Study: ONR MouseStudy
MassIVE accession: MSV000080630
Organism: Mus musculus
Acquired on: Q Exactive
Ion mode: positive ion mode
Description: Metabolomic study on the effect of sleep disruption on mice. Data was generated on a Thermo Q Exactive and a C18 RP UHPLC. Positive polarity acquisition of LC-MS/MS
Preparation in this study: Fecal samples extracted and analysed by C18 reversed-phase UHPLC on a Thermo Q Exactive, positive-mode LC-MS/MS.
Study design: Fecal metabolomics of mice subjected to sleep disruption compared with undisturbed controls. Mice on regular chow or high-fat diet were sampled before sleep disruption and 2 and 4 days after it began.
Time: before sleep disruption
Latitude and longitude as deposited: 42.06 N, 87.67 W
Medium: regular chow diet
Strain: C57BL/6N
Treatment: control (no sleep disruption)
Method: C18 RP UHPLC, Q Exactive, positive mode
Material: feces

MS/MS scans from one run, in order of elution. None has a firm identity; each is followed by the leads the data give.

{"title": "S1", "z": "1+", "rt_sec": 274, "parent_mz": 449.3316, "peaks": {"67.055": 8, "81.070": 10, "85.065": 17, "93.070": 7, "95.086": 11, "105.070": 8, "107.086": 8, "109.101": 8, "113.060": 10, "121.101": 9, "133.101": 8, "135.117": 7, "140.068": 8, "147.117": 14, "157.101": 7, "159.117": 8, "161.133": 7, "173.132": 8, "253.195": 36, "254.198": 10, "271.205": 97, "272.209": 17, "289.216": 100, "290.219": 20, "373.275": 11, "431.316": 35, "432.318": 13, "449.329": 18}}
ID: Fragments with one fitting formula: 173.132 C13H17+, 161.133 C12H17+, 159.117 C12H15+, 157.101 C12H13+, 147.117 C11H15+, 135.117 C10H15+, 109.101 C8H13+, 107.086 C8H11+, 105.070 C8H9+, 95.086 C7H11+, 93.070 C7H9+, 81.070 C6H9+, 67.055 C5H7+. No confident formula. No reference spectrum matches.

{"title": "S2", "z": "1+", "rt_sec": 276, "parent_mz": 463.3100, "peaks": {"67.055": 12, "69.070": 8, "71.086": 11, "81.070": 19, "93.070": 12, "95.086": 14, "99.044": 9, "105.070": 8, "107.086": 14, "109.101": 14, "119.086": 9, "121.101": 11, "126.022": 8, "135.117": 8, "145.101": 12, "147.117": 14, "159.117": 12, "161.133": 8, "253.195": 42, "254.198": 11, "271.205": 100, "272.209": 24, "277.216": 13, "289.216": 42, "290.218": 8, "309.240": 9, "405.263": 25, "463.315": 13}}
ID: Fragments with one fitting formula: 161.133 C12H17+, 159.117 C12H15+, 147.117 C11H15+, 145.101 C11H13+, 135.117 C10H15+, 119.086 C9H11+, 109.101 C8H13+, 107.086 C8H11+, 105.070 C8H9+, 95.086 C7H11+, 93.070 C7H9+, 81.070 C6H9+, 71.086 C5H11+, 69.070 C5H9+, 67.055 C5H7+. No confident formula. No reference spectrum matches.

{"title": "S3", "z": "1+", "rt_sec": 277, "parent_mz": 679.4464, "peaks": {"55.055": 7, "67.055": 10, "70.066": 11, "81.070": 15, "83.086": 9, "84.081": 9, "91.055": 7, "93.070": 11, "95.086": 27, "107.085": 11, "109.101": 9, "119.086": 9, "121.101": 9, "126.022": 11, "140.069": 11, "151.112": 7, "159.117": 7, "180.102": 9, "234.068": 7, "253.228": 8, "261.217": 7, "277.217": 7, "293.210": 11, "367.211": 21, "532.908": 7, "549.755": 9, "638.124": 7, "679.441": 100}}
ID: Fragments with one fitting formula: 159.117 C12H15+, 119.086 C9H11+, 109.101 C8H13+, 107.085 C8H11+, 95.086 C7H11+, 93.070 C7H9+, 91.055 C7H7+, 84.081 C5H10N+, 83.086 C6H11+, 81.070 C6H9+, 70.066 C4H8N+, 67.055 C5H7+, 55.055 C4H7+. Often a marker: 91.055 (benzyl or tropylium), 84.081 (lysine or pipecolate immonium), 70.066 (proline immonium); isomers are possible. No confident formula. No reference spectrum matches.

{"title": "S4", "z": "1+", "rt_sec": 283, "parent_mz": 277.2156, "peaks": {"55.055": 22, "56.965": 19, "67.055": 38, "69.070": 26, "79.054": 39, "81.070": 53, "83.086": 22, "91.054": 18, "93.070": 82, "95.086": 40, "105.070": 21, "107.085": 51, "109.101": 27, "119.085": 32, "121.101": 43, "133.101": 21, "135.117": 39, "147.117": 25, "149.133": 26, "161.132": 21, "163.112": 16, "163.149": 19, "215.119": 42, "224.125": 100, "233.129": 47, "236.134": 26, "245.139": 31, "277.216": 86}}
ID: Ion formula C18H29O2+; adduct and structure open.
Peak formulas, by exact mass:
55.055 = C4H7+
67.055 = C5H7+
69.070 = C5H9+
79.054 = C6H7+
81.070 = C6H9+
83.086 = C6H11+
91.054 = C7H7+
93.070 = C7H9+
95.086 = C7H11+
105.070 = C8H9+
107.085 = C8H11+
109.101 = C8H13+
119.085 = C9H11+
135.117 = C10H15+
147.117 = C11H15+
149.133 = C11H17+
161.132 = C12H17+
163.112 = C11H15O+
163.149 = C12H19+
277.216 = C18H29O2+ (precursor)

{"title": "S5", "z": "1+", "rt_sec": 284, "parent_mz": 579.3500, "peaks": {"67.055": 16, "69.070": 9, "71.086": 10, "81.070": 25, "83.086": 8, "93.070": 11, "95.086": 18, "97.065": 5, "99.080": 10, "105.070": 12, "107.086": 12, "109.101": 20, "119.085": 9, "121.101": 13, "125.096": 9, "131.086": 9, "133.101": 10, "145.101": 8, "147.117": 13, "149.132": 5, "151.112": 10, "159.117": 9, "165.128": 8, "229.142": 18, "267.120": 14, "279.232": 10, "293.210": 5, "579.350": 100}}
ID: Fragments with one fitting formula: 159.117 C12H15+, 149.132 C11H17+, 147.117 C11H15+, 145.101 C11H13+, 131.086 C10H11+, 119.085 C9H11+, 109.101 C8H13+, 107.086 C8H11+, 105.070 C8H9+, 95.086 C7H11+, 93.070 C7H9+, 83.086 C6H11+, 81.070 C6H9+, 71.086 C5H11+, 69.070 C5H9+, 67.055 C5H7+. No confident formula. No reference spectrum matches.

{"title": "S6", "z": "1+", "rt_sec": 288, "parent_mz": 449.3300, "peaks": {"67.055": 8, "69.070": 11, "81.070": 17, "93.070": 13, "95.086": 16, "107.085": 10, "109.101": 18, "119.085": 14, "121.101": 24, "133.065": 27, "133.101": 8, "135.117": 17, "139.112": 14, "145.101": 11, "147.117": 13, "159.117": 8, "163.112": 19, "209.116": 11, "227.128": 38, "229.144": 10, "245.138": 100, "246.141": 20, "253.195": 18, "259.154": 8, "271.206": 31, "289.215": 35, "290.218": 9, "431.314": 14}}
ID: Fragments with one fitting formula: 159.117 C12H15+, 147.117 C11H15+, 145.101 C11H13+, 135.117 C10H15+, 119.085 C9H11+, 109.101 C8H13+, 107.085 C8H11+, 95.086 C7H11+, 93.070 C7H9+, 81.070 C6H9+, 69.070 C5H9+, 67.055 C5H7+. No confident formula. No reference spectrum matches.

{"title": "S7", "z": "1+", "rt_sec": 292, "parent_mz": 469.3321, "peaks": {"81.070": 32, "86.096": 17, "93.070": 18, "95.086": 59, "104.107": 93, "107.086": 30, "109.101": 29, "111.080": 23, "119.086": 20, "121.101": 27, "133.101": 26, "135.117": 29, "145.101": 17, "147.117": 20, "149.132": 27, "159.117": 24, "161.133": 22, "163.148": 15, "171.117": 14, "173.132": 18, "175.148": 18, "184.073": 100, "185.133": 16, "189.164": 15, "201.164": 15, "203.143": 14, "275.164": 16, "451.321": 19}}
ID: Losses from the precursor: H2O to 451.321. Fragments with one fitting formula: 173.132 C13H17+, 171.117 C13H15+, 163.148 C12H19+, 161.133 C12H17+, 159.117 C12H15+, 149.132 C11H17+, 147.117 C11H15+, 145.101 C11H13+, 135.117 C10H15+, 119.086 C9H11+, 109.101 C8H13+, 107.086 C8H11+, 104.107 C5H14NO+, 95.086 C7H11+, 93.070 C7H9+, 86.096 C5H12N+, 81.070 C6H9+. Often a marker: 104.107 (choline); isomers are possible. Formula candidates: C22H49N2O6S+ (score 0.08, explains 100%). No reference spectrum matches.

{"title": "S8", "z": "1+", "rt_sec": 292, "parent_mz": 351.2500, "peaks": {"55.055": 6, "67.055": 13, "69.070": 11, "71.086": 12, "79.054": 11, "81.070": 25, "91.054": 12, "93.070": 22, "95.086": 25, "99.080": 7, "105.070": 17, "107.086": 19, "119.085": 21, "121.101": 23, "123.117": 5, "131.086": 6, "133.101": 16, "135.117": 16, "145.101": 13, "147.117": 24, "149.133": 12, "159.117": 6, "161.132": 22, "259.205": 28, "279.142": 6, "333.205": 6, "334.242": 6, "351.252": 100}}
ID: Best ion formula, uncertain: C21H35O4+. This scan alone may not settle the call.
Peak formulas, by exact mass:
55.055 = C4H7+
67.055 = C5H7+
69.070 = C5H9+
71.086 = C5H11+
79.054 = C6H7+
81.070 = C6H9+
91.054 = C7H7+
93.070 = C7H9+
95.086 = C7H11+
99.080 = C6H11O+
105.070 = C8H9+
107.086 = C8H11+
119.085 = C9H11+
123.117 = C9H15+
131.086 = C10H11+
135.117 = C10H15+
145.101 = C11H13+
147.117 = C11H15+
149.133 = C11H17+
159.117 = C12H15+
161.132 = C12H17+
259.205 = C18H27O+ (C3H8O3 lost)
351.252 = C21H35O4+ (precursor)
Candidates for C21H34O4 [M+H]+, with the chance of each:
Tetrahydrodeoxycortisol, CC12CCC(O)CC1CCC1C2CCC2(C)C1CCC2(O)C(=O)CO 11%
other 89%

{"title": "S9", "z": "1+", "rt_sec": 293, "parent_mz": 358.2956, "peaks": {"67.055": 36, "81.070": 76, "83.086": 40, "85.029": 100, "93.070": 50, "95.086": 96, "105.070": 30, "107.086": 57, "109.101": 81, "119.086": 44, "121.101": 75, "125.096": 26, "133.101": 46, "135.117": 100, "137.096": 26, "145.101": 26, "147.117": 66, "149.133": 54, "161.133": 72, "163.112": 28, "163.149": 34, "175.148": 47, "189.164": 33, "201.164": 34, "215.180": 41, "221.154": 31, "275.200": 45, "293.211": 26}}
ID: Ion formula C20H40NO4+; adduct and structure open. This scan alone may not settle the call.
Peak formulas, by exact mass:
67.055 = C5H7+
81.070 = C6H9+
83.086 = C6H11+
85.029 = C4H5O2+
93.070 = C7H9+
95.086 = C7H11+
105.070 = C8H9+
107.086 = C8H11+
109.101 = C8H13+
119.086 = C9H11+
125.096 = C8H13O+
135.117 = C10H15+
137.096 = C9H13O+
145.101 = C11H13+
147.117 = C11H15+
149.133 = C11H17+
161.133 = C12H17+
163.112 = C11H15O+
163.149 = C12H19+
175.148 = C13H19+
189.164 = C14H21+

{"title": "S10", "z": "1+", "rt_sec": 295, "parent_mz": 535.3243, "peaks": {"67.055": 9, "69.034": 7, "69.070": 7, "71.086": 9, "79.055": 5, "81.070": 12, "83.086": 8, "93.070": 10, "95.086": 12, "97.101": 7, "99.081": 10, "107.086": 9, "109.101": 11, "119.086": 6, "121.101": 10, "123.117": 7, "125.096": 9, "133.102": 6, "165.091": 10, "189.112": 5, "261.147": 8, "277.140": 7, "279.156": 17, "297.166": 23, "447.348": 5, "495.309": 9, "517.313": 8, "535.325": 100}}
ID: Best ion formula, uncertain: C28H48NaO8+.
Peak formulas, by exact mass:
67.055 = C5H7+
69.034 = C4H5O+
69.070 = C5H9+
71.086 = C5H11+
79.055 = C6H7+
81.070 = C6H9+
83.086 = C6H11+
93.070 = C7H9+
95.086 = C7H11+
97.101 = C7H13+
99.081 = C6H11O+
107.086 = C8H11+
109.101 = C8H13+
119.086 = C9H11+
123.117 = C9H15+
125.096 = C8H13O+
165.091 = C10H13O2+
189.112 = C9H17O4+
261.147 = C14H22NaO3+
277.140 = C14H22NaO4+
279.156 = C14H24NaO4+
297.166 = C14H26NaO5+
517.313 = C28H46NaO7+ (H2O lost)
535.325 = C28H48NaO8+ (precursor)

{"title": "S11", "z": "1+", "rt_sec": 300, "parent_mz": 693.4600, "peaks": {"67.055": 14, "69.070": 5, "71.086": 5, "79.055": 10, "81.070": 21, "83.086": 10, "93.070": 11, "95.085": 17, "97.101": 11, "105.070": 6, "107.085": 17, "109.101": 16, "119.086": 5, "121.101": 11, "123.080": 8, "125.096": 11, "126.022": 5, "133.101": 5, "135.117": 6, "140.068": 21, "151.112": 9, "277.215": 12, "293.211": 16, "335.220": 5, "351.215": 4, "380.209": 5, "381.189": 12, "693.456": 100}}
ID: Fragments with one fitting formula: 135.117 C10H15+, 119.086 C9H11+, 109.101 C8H13+, 107.085 C8H11+, 105.070 C8H9+, 97.101 C7H13+, 95.085 C7H11+, 93.070 C7H9+, 83.086 C6H11+, 81.070 C6H9+, 79.055 C6H7+, 71.086 C5H11+, 69.070 C5H9+, 67.055 C5H7+. No confident formula. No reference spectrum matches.

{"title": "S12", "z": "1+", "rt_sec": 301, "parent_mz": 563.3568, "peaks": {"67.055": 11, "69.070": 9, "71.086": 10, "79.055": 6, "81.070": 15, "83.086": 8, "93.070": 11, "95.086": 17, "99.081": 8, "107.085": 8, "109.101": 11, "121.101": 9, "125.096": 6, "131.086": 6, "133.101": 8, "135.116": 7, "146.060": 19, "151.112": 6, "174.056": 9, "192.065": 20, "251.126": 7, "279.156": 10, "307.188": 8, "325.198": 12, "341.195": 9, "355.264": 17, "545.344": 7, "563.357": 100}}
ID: Losses from the precursor: H2O to 545.344. Fragments with one fitting formula: 151.112 C10H15O+, 135.116 C10H15+, 131.086 C10H11+, 109.101 C8H13+, 107.085 C8H11+, 95.086 C7H11+, 93.070 C7H9+, 83.086 C6H11+, 81.070 C6H9+, 79.055 C6H7+, 71.086 C5H11+, 69.070 C5H9+, 67.055 C5H7+. No confident formula. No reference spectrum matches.

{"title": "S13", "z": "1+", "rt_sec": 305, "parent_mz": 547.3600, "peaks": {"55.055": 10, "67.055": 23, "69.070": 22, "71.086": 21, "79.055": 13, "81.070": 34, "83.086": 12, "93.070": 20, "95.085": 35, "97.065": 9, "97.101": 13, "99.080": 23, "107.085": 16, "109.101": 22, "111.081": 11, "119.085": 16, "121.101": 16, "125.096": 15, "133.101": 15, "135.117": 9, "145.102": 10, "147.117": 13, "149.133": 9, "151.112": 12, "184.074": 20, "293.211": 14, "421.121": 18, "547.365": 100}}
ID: Formula candidates: C32H51O7+ (score 0.54, explains 95%); C27H51N2O9+ (score 0.19, explains 95%); C30H52NaO7+ (score 0.12, explains 95%). Assuming C32H51O7+: main product ions: 293.211 C18H29O3+, 151.112 C10H15O+, 149.133 C11H17+, 147.117 C11H15+, 145.102 C11H13+, 135.117 C10H15+, 125.096 C8H13O+, 119.085 C9H11+, 111.081 C7H11O+, 109.101 C8H13+, 107.085 C8H11+, 99.080 C6H11O+, 97.101 C7H13+, 97.065 C6H9O+, 95.085 C7H11+, 93.070 C7H9+, 83.086 C6H11+, 81.070 C6H9+, 79.055 C6H7+, 71.086 C5H11+, 69.070 C5H9+, 67.055 C5H7+, 55.055 C4H7+. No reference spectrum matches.

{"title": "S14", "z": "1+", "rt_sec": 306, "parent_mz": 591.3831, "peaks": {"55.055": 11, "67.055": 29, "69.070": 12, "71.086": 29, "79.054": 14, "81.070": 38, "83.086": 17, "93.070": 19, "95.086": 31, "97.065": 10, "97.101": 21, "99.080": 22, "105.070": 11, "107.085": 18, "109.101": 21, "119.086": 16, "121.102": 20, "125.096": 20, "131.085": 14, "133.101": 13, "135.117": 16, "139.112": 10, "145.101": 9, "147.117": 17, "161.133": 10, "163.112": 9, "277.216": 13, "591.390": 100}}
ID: Fragments with one fitting formula: 161.133 C12H17+, 147.117 C11H15+, 145.101 C11H13+, 135.117 C10H15+, 131.085 C10H11+, 119.086 C9H11+, 109.101 C8H13+, 107.085 C8H11+, 105.070 C8H9+, 97.101 C7H13+, 95.086 C7H11+, 93.070 C7H9+, 83.086 C6H11+, 81.070 C6H9+, 79.054 C6H7+, 71.086 C5H11+, 69.070 C5H9+, 67.055 C5H7+, 55.055 C4H7+. Formula candidates: C41H51O3+ (score 0.15, explains 100%). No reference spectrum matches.

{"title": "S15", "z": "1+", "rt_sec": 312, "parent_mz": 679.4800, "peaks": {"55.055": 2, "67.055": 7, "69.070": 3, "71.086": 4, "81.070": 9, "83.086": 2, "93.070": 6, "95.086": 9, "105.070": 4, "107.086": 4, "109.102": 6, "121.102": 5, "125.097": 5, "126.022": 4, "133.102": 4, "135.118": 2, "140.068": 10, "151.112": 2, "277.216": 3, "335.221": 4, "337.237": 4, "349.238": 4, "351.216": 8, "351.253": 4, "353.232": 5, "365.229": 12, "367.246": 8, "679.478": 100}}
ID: Fragments with one fitting formula: 151.112 C10H15O+, 135.118 C10H15+, 125.097 C8H13O+, 109.102 C8H13+, 107.086 C8H11+, 105.070 C8H9+, 95.086 C7H11+, 93.070 C7H9+, 83.086 C6H11+, 81.070 C6H9+, 71.086 C5H11+, 69.070 C5H9+, 67.055 C5H7+, 55.055 C4H7+. No confident formula. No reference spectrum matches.
